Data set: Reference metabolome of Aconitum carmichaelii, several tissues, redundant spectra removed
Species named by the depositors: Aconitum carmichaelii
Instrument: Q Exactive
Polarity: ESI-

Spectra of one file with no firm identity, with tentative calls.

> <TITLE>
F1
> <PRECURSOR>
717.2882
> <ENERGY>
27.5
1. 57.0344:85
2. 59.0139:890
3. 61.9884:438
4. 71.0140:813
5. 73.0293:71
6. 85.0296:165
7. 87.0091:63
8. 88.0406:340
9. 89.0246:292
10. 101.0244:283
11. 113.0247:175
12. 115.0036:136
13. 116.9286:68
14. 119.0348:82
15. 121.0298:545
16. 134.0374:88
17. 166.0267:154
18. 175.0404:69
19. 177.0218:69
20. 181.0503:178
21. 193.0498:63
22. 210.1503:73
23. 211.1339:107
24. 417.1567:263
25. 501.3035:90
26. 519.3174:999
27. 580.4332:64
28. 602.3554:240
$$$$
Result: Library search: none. No formula scored well. Small ions: 115.0036 C4H3O4-, 113.0247 C5H5O3-, 101.0244 C4H5O3-, 89.0246 C3H5O3-, 88.0406 C3H6NO2-, 87.0091 C3H3O3-, 85.0296 C4H5O2-, 73.0293 C3H5O2-, 71.0140 C3H3O2-, 59.0139 C2H3O2-, 57.0344 C3H5O-. Commonly read as 113.0247 (hexuronic acid or hexose fragment), 89.0246 (lactate), though other structures fit.

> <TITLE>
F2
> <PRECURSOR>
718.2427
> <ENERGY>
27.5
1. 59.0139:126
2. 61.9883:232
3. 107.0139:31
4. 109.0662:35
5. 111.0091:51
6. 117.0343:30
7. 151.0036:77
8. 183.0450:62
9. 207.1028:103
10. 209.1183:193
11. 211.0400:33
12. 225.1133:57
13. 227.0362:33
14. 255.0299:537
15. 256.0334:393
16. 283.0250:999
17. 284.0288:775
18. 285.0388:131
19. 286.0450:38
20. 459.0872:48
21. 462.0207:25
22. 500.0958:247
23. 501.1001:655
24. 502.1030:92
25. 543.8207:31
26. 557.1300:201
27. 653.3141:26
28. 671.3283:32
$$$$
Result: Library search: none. No formula scored well. Small ions: 111.0091 C5H3O3-, 59.0139 C2H3O2-.

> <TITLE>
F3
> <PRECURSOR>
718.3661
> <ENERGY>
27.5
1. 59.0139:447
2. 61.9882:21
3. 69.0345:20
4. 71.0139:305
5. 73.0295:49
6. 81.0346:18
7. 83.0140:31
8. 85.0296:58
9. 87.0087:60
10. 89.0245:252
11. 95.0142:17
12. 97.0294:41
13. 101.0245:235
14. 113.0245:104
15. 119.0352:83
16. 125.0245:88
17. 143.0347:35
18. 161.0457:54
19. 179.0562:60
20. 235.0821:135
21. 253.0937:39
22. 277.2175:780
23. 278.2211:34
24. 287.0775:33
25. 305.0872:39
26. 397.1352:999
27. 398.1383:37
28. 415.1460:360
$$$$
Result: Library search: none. Ranked ion formulas (unconfirmed): C34H56NO15- (score 0.75, explains 98%). Assuming C34H56NO15-: fragment formulas: 415.1460 C15H27O13-, 397.1352 C15H25O12-, 277.2175 C18H29O2-, 235.0821 C9H15O7-, 179.0562 C6H11O6-, 161.0457 C6H9O5-, 125.0245 C6H5O3-, 119.0352 C4H7O4-, 113.0245 C5H5O3-, 101.0245 C4H5O3-, 97.0294 C5H5O2-, 89.0245 C3H5O3-, 87.0087 C3H3O3-, 85.0296 C4H5O2-, 73.0295 C3H5O2-, 71.0139 C3H3O2-, 59.0139 C2H3O2-.

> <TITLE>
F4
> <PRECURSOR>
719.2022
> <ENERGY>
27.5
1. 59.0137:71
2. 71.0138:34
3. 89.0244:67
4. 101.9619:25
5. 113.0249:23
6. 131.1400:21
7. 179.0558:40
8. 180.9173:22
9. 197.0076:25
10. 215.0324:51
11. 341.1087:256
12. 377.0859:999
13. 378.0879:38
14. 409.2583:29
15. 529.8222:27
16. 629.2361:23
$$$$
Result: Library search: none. No formula scored well. Small ions: 89.0244 C3H5O3-, 59.0137 C2H3O2-.

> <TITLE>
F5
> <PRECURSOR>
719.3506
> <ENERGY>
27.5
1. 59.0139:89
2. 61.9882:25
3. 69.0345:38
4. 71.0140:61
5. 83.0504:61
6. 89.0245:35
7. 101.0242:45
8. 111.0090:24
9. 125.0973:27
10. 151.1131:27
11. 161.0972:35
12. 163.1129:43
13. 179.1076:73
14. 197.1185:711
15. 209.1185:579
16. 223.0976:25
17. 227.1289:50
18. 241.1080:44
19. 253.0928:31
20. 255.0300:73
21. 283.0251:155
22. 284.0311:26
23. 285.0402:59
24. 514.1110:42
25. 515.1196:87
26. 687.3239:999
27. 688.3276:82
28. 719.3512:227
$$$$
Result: Tentative composition C34H55O16-. Confidence 0.59.
Peak assignments: 59.0139: C2H3O2- | 71.0140: C3H3O2- | 83.0504: C5H7O- | 101.0242: C4H5O3- | 163.1129: C11H15O- | 179.1076: C11H15O2- | 197.1185: C11H17O3- | 209.1185: C12H17O3- | 227.1289: C12H19O4- | 241.1080: C12H17O5- | 285.0402: C15H9O6- | 687.3239: C33H51O15- loss of CH4O | 719.3512: C34H55O16- (precursor)

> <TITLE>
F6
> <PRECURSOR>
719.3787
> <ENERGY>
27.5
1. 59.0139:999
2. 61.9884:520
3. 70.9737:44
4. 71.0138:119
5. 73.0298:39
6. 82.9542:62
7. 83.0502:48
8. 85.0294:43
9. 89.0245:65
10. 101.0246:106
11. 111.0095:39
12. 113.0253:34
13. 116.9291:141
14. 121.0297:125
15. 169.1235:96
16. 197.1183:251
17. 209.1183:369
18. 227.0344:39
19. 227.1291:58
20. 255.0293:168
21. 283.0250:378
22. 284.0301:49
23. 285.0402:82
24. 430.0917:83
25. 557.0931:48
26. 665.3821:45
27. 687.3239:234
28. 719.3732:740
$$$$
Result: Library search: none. Ranked ion formulas (unconfirmed): C34H59N2O12S- (score 0.12, explains 83%). Small ions: 169.1235 C10H17O2-, 101.0246 C4H5O3-, 89.0245 C3H5O3-, 71.0138 C3H3O2-, 59.0139 C2H3O2-.

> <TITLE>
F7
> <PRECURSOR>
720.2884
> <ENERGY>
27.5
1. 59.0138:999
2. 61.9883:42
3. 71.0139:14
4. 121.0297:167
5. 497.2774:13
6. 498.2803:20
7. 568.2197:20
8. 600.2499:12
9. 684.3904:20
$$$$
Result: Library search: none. Ranked ion formulas (unconfirmed): C35H46NO15- (score 0.39, explains 89%). Small ions: 59.0138 C2H3O2-.

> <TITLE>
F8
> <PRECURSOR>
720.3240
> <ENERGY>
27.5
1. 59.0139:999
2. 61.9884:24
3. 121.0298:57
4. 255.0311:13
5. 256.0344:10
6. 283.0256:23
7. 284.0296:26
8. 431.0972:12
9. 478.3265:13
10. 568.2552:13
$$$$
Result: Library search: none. No formula scored well. Small ions: 59.0139 C2H3O2-.

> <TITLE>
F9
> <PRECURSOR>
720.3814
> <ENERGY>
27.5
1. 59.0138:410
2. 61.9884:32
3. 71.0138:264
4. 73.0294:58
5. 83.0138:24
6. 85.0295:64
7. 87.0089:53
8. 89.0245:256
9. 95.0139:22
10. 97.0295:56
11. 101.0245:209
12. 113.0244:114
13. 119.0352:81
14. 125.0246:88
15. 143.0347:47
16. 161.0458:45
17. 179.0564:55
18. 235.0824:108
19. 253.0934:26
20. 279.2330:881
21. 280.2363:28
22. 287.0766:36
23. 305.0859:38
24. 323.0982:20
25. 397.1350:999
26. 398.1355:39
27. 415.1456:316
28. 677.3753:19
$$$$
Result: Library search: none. No formula scored well. Small ions: 125.0246 C6H5O3-, 119.0352 C4H7O4-, 113.0244 C5H5O3-, 101.0245 C4H5O3-, 97.0295 C5H5O2-, 89.0245 C3H5O3-, 87.0089 C3H3O3-, 85.0295 C4H5O2-, 73.0294 C3H5O2-, 71.0138 C3H3O2-, 59.0138 C2H3O2-. Commonly read as 89.0245 (lactate), though other structures fit.

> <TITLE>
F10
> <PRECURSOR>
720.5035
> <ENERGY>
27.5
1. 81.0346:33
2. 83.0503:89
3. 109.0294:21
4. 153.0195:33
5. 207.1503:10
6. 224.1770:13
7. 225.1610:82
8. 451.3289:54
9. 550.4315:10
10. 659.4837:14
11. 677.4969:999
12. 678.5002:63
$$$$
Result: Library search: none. No formula scored well. Losses from the precursor: HNCO to 677.4969. Small ions: 83.0503 C5H7O-.

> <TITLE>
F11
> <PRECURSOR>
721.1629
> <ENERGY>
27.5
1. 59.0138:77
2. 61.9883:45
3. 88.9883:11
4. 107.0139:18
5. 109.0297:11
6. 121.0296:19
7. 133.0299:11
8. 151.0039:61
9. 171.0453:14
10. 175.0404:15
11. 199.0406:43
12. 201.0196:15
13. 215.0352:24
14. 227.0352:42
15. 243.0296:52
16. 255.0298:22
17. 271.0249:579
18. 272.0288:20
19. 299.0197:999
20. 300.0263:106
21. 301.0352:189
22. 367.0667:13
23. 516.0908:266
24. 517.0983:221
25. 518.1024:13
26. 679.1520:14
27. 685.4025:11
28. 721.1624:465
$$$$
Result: C32H33O19-; most likely C32H34O19 as [M-H]-. No structure assigned. Confidence 0.83.
Peak assignments: 59.0138: C2H3O2- | 199.0406: C12H7O3- | 227.0352: C13H7O4- | 243.0296: C13H7O5- | 301.0352: C15H9O7- | 516.0908: C24H20O13-• | 517.0983: C24H21O13- | 721.1624: C32H33O19- (precursor)

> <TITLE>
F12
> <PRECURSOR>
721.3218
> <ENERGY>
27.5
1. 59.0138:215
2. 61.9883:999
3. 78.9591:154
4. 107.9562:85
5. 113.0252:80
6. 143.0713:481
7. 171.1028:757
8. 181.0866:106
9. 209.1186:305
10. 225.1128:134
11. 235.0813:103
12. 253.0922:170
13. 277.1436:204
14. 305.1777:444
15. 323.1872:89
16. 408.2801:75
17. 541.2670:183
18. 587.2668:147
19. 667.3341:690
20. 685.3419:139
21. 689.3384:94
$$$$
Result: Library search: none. No formula scored well. Small ions: 171.1028 C9H15O3-, 143.0713 C7H11O3-, 113.0252 C5H5O3-, 59.0138 C2H3O2-.

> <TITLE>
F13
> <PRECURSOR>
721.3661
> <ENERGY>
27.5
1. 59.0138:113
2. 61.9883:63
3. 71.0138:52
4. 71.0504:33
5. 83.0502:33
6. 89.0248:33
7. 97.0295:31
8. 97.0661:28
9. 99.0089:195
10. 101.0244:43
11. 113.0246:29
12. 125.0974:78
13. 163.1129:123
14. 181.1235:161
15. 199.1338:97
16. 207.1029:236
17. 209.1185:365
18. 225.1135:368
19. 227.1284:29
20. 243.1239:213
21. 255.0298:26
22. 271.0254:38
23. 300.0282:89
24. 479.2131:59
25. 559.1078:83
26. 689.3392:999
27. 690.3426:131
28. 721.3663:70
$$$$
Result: C34H57O16-; most likely C34H58O16 as [M-H]-. No structure assigned. Confidence 0.80.
Peak assignments: 59.0138: C2H3O2- | 71.0138: C3H3O2- | 99.0089: C4H3O3- | 101.0244: C4H5O3- | 125.0974: C8H13O- | 163.1129: C11H15O- | 181.1235: C11H17O2- | 199.1338: C11H19O3- | 207.1029: C12H15O3- | 209.1185: C12H17O3- | 225.1135: C12H17O4- | 243.1239: C12H19O5- | 479.2131: C21H35O12- | 689.3392: C33H53O15- loss of CH4O | 721.3663: C34H57O16- (precursor)

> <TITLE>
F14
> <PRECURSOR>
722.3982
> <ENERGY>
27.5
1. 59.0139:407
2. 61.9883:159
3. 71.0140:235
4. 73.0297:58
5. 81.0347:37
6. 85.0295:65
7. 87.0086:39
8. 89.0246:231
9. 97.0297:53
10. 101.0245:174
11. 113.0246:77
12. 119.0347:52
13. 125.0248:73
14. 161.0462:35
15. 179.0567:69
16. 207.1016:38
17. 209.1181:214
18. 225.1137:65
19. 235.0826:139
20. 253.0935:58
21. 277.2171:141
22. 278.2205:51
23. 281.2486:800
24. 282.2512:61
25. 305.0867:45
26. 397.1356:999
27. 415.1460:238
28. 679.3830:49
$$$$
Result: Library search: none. Ranked ion formulas (unconfirmed): C31H64NO15S- (score 0.09, explains 97%). Small ions: 125.0248 C6H5O3-, 113.0246 C5H5O3-, 101.0245 C4H5O3-, 97.0297 C5H5O2-, 89.0246 C3H5O3-, 85.0295 C4H5O2-, 73.0297 C3H5O2-, 71.0140 C3H3O2-, 59.0139 C2H3O2-. Commonly read as 89.0246 (lactate), though other structures fit.

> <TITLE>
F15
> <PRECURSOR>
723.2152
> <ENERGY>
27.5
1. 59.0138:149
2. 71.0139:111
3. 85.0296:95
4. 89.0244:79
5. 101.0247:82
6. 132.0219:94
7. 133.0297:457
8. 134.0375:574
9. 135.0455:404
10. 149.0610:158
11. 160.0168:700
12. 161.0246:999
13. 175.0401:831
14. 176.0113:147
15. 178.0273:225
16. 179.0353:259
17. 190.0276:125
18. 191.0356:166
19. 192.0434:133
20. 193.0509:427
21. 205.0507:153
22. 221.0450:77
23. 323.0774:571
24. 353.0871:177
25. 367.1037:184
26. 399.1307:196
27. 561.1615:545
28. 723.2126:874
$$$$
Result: C33H39O18-; most likely C33H40O18 as [M-H]-. No structure assigned. Confidence 0.99.
Peak assignments: 59.0138: C2H3O2- | 71.0139: C3H3O2- | 85.0296: C4H5O2- | 89.0244: C3H5O3- | 101.0247: C4H5O3- | 133.0297: C8H5O2- | 134.0375: C8H6O2-• | 135.0455: C8H7O2- | 149.0610: C9H9O2- | 161.0246: C9H5O3- | 175.0401: C10H7O3- | 178.0273: C9H6O4-• | 179.0353: C9H7O4- | 190.0276: C10H6O4-• | 191.0356: C10H7O4- | 192.0434: C10H8O4-• | 193.0509: C10H9O4- | 205.0507: C11H9O4- | 221.0450: C11H9O5- | 323.0774: C15H15O8- | 353.0871: C16H17O9- | 367.1037: C17H19O9- | 399.1307: C18H23O10- | 561.1615: C27H29O13- | 723.2126: C33H39O18- (precursor)
Candidates for C33H40O18 [M-H]-, with the chance of each: COc1cc(C=CC(=O)OCC2(OC3OC(CO)C(O)C(O)C3O)OC(CO)C(O)C2OC(=O)C=Cc2cc(OC)c(O)c(OC)c2)ccc1O, p=0.07 | 2-Feruloyl-1-sinapoylgentiobiose, COc1cc(C=CC(=O)OC2C(OC(=O)C=Cc3cc(OC)c(O)c(OC)c3)OC(COC3OC(CO)C(O)C(O)C3O)C(O)C2O)ccc1O, p=0.06 | something else, p=0.87

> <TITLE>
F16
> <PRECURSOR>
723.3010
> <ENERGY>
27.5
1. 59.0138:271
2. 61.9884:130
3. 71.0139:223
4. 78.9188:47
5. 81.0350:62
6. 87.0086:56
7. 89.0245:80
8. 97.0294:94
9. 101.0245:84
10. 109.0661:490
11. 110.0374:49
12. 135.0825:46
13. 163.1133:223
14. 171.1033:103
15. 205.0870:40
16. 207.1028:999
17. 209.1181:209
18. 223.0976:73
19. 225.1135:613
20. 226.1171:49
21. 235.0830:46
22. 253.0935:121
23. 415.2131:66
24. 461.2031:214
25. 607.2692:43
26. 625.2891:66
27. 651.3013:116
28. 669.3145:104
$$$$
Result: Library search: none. Ranked ion formulas (unconfirmed): C39H47O13- (score 0.70, explains 92%). Assuming C39H47O13-: fragment formulas: 607.2692 C38H39O7-, 461.2031 C21H33O11-, 415.2131 C24H31O6-, 253.0935 C9H17O8-, 235.0830 C9H15O7-, 225.1135 C12H17O4-, 223.0976 C12H15O4-, 209.1181 C12H17O3-, 207.1028 C12H15O3-, 205.0870 C12H13O3-, 171.1033 C9H15O3-, 163.1133 C11H15O-, 135.0825 C9H11O-, 109.0661 C7H9O-, 101.0245 C4H5O3-, 97.0294 C5H5O2-, 89.0245 C3H5O3-, 87.0086 C3H3O3-, 81.0350 C5H5O-, 71.0139 C3H3O2-, 59.0138 C2H3O2-.

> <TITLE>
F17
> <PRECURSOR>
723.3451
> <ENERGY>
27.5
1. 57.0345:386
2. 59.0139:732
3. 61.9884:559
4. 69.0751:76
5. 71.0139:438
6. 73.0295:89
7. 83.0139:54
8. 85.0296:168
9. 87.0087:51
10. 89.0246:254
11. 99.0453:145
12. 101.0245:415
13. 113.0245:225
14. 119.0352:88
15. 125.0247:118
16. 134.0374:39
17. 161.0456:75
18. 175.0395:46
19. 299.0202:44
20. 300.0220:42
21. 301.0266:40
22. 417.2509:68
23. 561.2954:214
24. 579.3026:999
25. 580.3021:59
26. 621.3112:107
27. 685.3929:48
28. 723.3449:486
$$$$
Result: Tentative composition C33H55O17-. Confidence 0.58.
Peak assignments: 57.0345: C3H5O- | 59.0139: C2H3O2- | 71.0139: C3H3O2- | 73.0295: C3H5O2- | 83.0139: C4H3O2- | 85.0296: C4H5O2- | 87.0087: C3H3O3- | 89.0246: C3H5O3- | 99.0453: C5H7O2- | 101.0245: C4H5O3- | 113.0245: C5H5O3- | 119.0352: C4H7O4- | 125.0247: C6H5O3- | 161.0456: C6H9O5- | 175.0395: C10H7O3- | 417.2509: C21H37O8- | 579.3026: C27H47O13- | 621.3112: C29H49O14- | 723.3449: C33H55O17- (precursor)

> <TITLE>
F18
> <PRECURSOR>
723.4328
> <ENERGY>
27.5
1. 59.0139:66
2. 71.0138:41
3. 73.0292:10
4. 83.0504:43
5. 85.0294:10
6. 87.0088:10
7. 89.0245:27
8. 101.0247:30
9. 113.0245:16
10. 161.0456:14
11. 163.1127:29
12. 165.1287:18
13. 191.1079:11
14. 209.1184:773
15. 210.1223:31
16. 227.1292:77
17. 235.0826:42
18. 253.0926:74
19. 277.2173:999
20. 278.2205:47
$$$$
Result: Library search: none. Ranked ion formulas (unconfirmed): C39H63O12- (score 0.83, explains 92%). Assuming C39H63O12-: peaks explained: 277.2173 C18H29O2-, 253.0926 C9H17O8-, 235.0826 C9H15O7-, 227.1292 C12H19O4-, 209.1184 C12H17O3-, 83.0504 C5H7O-, 71.0138 C3H3O2-, 59.0139 C2H3O2-.

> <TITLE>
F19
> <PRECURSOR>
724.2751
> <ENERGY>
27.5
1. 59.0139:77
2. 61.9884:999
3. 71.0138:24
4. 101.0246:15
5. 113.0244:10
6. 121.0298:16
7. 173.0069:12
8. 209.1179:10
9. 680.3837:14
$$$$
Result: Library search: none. Ranked ion formulas (unconfirmed): C41H42NO11- (score 0.56, explains 89%). Small ions: 59.0139 C2H3O2-.
